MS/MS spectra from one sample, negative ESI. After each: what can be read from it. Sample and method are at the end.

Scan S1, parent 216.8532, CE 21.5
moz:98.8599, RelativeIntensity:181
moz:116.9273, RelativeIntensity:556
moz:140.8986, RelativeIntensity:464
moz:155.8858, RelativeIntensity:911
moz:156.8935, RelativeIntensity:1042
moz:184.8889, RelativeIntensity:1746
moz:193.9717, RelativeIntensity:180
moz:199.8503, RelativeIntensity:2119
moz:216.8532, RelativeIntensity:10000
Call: Likely inorganic or metal-containing ion. Observed at 23.5 min.

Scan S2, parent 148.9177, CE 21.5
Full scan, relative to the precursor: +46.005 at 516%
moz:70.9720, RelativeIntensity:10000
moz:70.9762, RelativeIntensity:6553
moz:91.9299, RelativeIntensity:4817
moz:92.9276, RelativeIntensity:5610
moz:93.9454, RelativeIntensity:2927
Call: Likely inorganic or metal-containing ion. Observed at 23.6 min.

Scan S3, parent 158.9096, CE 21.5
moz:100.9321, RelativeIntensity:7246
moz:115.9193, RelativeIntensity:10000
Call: Likely inorganic or metal-containing ion. The spectrum may be mixed. Observed at 23.6 min.

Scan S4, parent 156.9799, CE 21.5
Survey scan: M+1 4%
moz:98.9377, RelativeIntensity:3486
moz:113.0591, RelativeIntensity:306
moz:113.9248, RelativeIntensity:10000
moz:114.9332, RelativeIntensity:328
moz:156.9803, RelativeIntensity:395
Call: Likely inorganic or metal-containing ion. Observed at 23.6 min.

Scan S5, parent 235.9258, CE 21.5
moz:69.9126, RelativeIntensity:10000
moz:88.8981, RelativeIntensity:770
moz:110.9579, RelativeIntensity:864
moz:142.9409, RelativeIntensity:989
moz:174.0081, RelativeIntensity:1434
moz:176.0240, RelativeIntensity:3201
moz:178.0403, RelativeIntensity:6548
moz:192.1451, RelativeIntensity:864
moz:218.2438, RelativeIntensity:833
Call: Likely inorganic or metal-containing ion. A better scan would help confirm this. The spectrum may be mixed. Observed at 23.6 min.

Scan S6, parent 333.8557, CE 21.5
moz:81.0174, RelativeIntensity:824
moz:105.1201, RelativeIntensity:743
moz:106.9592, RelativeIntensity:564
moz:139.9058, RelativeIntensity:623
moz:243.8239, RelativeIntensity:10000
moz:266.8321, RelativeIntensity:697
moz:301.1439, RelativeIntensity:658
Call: Likely inorganic or metal-containing ion. A better scan would help confirm this. Observed at 23.6 min.

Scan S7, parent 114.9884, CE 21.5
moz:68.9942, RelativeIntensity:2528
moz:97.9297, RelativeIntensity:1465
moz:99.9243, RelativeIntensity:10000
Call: Likely inorganic or metal-containing ion. A better scan would help confirm this. The spectrum may be mixed. Observed at 23.6 min.

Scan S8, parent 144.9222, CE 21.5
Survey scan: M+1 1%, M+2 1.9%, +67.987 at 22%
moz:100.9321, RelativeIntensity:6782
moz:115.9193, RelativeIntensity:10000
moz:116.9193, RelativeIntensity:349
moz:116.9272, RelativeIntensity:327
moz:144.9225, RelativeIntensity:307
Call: Likely inorganic or metal-containing ion. Observed at 23.6 min.

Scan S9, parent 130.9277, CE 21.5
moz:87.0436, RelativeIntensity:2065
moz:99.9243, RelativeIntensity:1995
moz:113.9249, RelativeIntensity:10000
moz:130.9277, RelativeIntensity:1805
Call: Likely inorganic or metal-containing ion. Observed at 23.6 min.

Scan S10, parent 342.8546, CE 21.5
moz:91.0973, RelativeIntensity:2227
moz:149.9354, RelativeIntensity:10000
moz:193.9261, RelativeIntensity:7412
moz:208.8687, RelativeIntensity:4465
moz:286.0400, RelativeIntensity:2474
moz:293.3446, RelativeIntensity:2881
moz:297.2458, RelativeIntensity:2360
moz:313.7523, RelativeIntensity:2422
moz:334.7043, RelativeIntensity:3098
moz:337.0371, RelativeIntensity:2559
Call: Likely inorganic or metal-containing ion. A better scan would help confirm this. Observed at 23.6 min.

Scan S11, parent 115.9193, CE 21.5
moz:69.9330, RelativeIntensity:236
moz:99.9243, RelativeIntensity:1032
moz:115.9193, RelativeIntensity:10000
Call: Likely inorganic or metal-containing ion. A better scan would help confirm this. Observed at 23.6 min.

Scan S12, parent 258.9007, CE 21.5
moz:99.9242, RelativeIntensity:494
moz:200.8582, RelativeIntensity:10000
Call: Likely inorganic or metal-containing ion. A better scan would help confirm this. Observed at 23.6 min.

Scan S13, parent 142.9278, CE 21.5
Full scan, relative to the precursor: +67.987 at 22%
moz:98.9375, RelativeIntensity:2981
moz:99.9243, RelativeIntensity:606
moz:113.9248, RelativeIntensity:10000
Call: Likely inorganic or metal-containing ion. Observed at 23.6 min.

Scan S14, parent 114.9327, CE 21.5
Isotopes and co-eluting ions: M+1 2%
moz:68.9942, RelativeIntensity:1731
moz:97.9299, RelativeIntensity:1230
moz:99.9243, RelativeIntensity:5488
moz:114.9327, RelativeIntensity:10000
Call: Likely inorganic or metal-containing ion. A better scan would help confirm this. Observed at 23.6 min.

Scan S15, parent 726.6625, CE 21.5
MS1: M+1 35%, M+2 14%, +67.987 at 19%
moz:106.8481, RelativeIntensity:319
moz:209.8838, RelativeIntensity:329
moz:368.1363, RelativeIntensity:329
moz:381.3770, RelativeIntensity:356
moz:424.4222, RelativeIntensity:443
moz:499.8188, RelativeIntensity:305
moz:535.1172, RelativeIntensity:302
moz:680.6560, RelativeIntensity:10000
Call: Composition C44H88NO6-; not identified further. A better scan would help confirm this. Observed at 23.6 min.
Fragment ions: 680.6560 C43H86NO4- (loss of CH2O2)

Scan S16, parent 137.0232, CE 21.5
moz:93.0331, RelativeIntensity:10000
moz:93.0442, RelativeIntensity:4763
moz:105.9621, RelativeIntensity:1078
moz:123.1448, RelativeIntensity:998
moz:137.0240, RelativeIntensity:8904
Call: Likely inorganic or metal-containing ion. A better scan would help confirm this. The spectrum may be mixed. Observed at 23.6 min.

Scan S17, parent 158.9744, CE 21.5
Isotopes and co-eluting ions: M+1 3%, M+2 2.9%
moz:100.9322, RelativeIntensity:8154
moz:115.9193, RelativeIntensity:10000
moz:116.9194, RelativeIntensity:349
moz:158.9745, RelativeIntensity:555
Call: Likely inorganic or metal-containing ion. Observed at 23.6 min.

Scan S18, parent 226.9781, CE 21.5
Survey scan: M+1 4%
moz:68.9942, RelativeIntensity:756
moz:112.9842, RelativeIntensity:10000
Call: Likely inorganic or metal-containing ion. A better scan would help confirm this. Observed at 23.6 min.

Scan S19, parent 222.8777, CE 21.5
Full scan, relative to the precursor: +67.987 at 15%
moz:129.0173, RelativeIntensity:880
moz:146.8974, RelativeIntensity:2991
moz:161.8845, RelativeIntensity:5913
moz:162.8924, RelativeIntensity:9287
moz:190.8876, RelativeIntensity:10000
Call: Likely inorganic or metal-containing ion. Observed at 23.6 min.

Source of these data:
Organism or sample type: Solanum lycopersicum
Mass spectrometer: Thermo Q Exactive Plus Orbitrap
This injection: method: C30 reversed phase, negative mode; extract: isopropanol/chloroform/methanol lipid extraction; strain: Moneymaker; material: roots; treatment: hypoxia (48 h waterlogging); chromatography: Reversed phase; Thermo Accucore C30 (150 x 2.1mm,2.6um)
Study: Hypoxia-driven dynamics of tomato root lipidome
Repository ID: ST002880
